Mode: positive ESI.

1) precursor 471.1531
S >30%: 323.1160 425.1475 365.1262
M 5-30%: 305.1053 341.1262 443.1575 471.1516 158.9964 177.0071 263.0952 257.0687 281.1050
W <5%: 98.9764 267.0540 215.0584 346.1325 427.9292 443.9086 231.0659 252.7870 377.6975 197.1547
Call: Neutral losses: CO to 443.1575, CH2O2 to 425.1475. Formula candidates: C18H31O12S+ (score 0.56, explains 81%). Assuming C18H31O12S+: peaks explained: 443.1575 C17H31O11S+, 425.1475 C17H29O10S+, 365.1262 C15H25O8S+, 341.1262 C13H25O8S+, 323.1160 C13H23O7S+, 305.1053 C13H21O6S+, 281.1050 C11H21O6S+, 263.0952 C11H19O5S+, 257.0687 C8H17O7S+, 158.9964 C2H7O6S+. Observed at 235 s.

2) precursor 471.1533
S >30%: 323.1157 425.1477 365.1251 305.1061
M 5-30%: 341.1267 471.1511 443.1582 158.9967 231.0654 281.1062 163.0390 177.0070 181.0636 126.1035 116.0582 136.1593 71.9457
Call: Neutral losses: CO to 443.1582, CH2O2 to 425.1477. Formula candidates: C25H24N2NaO6+ (score 0.10, explains 88%). Observed at 236 s.

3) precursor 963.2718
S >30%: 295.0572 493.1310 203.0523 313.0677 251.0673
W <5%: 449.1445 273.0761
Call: Best ion formula, uncertain: C42H52NaO24+. (p = 0.73). Observed at 245 s.
Peak formulas, by exact mass: 313.0677 C15H14NaO6+; 295.0572 C15H12NaO5+; 251.0673 C14H12NaO3+; 203.0523 C6H12NaO6+

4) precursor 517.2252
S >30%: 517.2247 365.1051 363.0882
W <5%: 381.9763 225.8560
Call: Best ion formula, uncertain: C22H38NaO12+. (p = 0.88). Observed at 252 s.
Peak formulas, by exact mass: 517.2247 C22H38NaO12+ (precursor); 365.1051 C12H22NaO11+

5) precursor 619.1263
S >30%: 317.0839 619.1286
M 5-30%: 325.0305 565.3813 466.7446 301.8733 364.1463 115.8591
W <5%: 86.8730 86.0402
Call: Best ion formula, uncertain: C26H28NaO16+. (p = 0.89). Observed at 258 s.
Structure candidates for C26H28O16 [M+Na]+, most likely first: O=c1c(OC2OC(COC3OCC(O)(CO)C3O)C(O)C(O)C2O)c(-c2ccc(O)c(O)c2)oc2cc(O)cc(O)c12 0.11; Quercetin 3-sambubioside, O=c1c(OC2OC(CO)C(O)C(O)C2OC2OCC(O)C(O)C2O)c(-c2ccc(O)c(O)c2)oc2cc(O)cc(O)c12 0.07; O=c1c(O)c(-c2ccc(O)c(O)c2)oc2cc(OC3OC(CO)C(O)C(OC4OCC(O)C(O)C4O)C3O)cc(O)c12 0.07; O=c1c(O)c(-c2ccc(O)c(O)c2)oc2cc(OC3OC(COC4OCC(O)C(O)C4O)C(O)C(O)C3O)cc(O)c12 0.07; other 0.68
Peak formulas, by exact mass: 619.1286 C26H28NaO16+ (precursor); 317.0839 C11H18NaO9+

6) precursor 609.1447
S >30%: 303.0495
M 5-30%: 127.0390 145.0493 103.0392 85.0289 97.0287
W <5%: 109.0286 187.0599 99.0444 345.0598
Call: Tentatively CC(O)(CC(=O)O)CC(=O)OCC1OC(Oc2c(-c3ccc(O)c(O)c3)oc3cc(O)cc(O)c3c2=O)C(O)C(O)C1O or a related isomer (C27H28O16, [M+H]+). (p = 0.52). Observed at 262 s.
Structure candidates for C27H28O16 [M+H]+, most likely first: CC(O)(CC(=O)O)CC(=O)OCC1OC(Oc2c(-c3ccc(O)c(O)c3)oc3cc(O)cc(O)c3c2=O)C(O)C(O)C1O 0.34; other 0.66
Peak formulas, by exact mass: 303.0495 C15H11O7+; 145.0493 C6H9O4+; 127.0390 C6H7O3+; 109.0286 C6H5O2+; 103.0392 C4H7O3+; 97.0287 C5H5O2+; 85.0289 C4H5O2+

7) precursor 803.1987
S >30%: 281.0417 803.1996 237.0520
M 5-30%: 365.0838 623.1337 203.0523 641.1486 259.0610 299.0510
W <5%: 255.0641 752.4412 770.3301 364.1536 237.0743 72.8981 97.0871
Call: Best ion formula, uncertain: C37H39O20+. This scan alone may not settle the call. Observed at 265 s.

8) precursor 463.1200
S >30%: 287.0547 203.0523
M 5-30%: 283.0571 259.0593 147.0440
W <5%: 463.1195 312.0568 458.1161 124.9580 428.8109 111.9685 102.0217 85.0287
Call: Neutral losses: C6H12O6 to 283.0571. Formula candidates: C17H23N2O13+ (score 0.56, explains 81%). If right, neutral C17H22N2O13, [M+H]+. Assuming C17H23N2O13+: assigned ions: 287.0547 C15H11O6+, 283.0571 C11H11N2O7+, 259.0593 C14H11O5+, 203.0523 C3H11N2O8+, 147.0440 C9H7O2+. Observed at 266 s.

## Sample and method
Organism or sample type: Asplenium musifolium
Instrument: Orbitrap Fusion
Material: flower
Setting: botanical garden, adult live plants
Project: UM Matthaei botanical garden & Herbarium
